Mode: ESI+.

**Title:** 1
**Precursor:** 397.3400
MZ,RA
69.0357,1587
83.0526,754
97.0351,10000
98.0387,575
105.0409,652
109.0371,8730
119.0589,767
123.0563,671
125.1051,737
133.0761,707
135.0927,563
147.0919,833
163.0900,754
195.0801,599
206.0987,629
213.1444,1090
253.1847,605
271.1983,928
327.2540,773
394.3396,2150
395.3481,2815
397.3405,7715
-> By mass alone: 147.0919 C9H11N2+, 133.0761 C8H9N2+. Observed at 6.9 min.

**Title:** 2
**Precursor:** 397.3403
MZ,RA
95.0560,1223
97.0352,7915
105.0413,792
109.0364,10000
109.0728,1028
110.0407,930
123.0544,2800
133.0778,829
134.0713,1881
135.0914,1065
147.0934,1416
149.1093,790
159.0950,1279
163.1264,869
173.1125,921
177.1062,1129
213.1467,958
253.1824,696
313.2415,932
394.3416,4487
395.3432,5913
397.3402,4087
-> By mass alone: 135.0914 C8H11N2+, 134.0713 C7H8N3+. Observed at 6.8 min.

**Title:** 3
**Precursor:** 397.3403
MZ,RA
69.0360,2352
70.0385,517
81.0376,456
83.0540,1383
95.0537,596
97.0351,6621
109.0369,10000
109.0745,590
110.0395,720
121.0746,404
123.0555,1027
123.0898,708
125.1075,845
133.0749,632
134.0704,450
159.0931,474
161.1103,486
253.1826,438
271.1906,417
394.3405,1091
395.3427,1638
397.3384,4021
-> By mass alone: 125.1075 C7H13N2+, 123.0555 C6H7N2O+. Observed at 7.0 min.

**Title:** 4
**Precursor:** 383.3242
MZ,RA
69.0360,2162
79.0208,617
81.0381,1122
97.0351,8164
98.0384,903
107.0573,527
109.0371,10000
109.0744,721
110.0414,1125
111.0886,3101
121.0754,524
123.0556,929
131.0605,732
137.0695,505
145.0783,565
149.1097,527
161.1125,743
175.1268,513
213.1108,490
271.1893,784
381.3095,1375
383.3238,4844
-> By mass alone: 131.0605 C8H7N2+, 123.0556 C6H7N2O+, 121.0754 C7H9N2+. Observed at 6.7 min.

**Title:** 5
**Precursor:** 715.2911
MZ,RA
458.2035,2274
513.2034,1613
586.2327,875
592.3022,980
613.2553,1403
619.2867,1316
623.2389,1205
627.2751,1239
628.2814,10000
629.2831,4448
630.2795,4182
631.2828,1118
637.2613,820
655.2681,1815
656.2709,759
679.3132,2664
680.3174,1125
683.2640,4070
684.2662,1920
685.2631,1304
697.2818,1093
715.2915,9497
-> Losses from the precursor: CH4O to 683.2640, HCl to 679.3132, C2H4O2 to 655.2681. Observed at 6.7 min.

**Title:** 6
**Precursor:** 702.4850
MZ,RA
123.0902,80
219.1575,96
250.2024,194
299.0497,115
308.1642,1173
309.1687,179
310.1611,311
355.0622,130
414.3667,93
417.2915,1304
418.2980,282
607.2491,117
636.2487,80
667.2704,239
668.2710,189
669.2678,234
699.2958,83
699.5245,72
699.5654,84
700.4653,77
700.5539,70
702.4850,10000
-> No annotation. Observed at 7.0 min.

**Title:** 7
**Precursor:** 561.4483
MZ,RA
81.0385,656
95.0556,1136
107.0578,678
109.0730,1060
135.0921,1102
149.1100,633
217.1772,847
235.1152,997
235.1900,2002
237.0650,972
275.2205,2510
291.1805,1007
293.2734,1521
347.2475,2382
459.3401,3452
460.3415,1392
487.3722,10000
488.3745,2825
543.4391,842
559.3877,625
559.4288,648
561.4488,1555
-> By mass alone: 135.0921 C8H11N2+. Observed at 6.9 min.

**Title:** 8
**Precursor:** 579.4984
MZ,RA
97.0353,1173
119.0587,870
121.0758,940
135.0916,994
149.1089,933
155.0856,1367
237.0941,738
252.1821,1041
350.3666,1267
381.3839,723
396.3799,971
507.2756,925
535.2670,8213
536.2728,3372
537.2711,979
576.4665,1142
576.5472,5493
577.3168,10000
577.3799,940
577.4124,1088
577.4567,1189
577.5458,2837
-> By mass alone: 155.0856 C12H11+, 135.0916 C8H11N2+, 121.0758 C7H9N2+. Observed at 7.2 min.

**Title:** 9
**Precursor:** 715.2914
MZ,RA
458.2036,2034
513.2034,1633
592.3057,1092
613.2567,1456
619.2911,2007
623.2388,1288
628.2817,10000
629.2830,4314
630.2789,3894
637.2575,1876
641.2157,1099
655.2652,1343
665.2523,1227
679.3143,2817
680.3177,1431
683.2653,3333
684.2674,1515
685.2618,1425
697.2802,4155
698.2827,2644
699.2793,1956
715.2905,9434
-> Candidate ion formulas, none certain: C36H47N2O11S+ (69% of fragment height). Losses from the precursor: H2O to 697.2802, CH4O to 683.2653, HCl to 679.3143. Observed at 6.8 min.

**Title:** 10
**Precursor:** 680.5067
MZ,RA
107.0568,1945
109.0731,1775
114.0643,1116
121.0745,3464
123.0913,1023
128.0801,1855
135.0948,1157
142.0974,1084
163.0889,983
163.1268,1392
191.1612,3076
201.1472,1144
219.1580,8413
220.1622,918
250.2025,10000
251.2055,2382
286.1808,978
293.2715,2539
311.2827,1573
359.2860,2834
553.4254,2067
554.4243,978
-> By mass alone: 142.0974 C6H12N3O+, 123.0913 C7H11N2+. Observed at 7.2 min.

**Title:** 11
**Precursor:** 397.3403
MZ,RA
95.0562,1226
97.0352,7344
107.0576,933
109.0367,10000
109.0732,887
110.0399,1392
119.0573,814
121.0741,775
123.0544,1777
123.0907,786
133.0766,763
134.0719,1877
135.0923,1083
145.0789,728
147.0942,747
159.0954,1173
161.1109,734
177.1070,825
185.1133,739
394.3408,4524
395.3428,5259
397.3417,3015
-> By mass alone: 135.0923 C8H11N2+, 133.0766 C8H9N2+. Observed at 6.8 min.

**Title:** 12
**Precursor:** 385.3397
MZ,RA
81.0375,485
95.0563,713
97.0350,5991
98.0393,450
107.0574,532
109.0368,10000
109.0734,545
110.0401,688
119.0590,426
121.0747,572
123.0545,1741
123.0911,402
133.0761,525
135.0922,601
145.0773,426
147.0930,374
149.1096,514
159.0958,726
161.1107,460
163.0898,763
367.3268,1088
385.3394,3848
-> By mass alone: 135.0922 C8H11N2+, 133.0761 C8H9N2+. Observed at 7.1 min.

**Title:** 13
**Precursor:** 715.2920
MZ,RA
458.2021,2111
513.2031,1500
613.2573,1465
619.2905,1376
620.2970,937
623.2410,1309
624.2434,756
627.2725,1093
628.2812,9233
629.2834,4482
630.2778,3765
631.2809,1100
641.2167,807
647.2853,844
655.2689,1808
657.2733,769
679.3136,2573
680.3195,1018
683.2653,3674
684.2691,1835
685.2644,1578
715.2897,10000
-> Losses from the precursor: CH4O to 683.2653, HCl to 679.3136, C2H4O2 to 655.2689. Observed at 6.7 min.

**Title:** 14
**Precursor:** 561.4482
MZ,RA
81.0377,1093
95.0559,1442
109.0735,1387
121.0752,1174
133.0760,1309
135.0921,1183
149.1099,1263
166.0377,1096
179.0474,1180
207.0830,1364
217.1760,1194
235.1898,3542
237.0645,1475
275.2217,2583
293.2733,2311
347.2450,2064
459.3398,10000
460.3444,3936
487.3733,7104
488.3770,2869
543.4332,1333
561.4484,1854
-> By mass alone: 135.0921 C8H11N2+, 133.0760 C8H9N2+. Observed at 6.9 min.

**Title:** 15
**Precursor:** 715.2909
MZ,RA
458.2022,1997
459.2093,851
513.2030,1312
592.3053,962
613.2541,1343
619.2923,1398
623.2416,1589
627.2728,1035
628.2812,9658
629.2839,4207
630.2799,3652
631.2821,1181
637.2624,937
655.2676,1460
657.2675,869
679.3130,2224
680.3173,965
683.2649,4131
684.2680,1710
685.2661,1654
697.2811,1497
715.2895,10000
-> Candidate ion formulas, none certain: C36H47N2O11S+ (83% of fragment height). Losses from the precursor: CH4O to 683.2649, HCl to 679.3130, C2H4O2 to 655.2676. Observed at 6.8 min.

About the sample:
Organism: Moorena bouillonii
Acquired on: impact HD
Extract: dichloromethane-methanol (2:1)
Material: cyanobacterial biomass
Latitude and longitude as deposited: 13.44 N, 144.64 E
Setting: Guam
Shrimp association: shrimp
Title: Moorena bouillonii extracts
Accession: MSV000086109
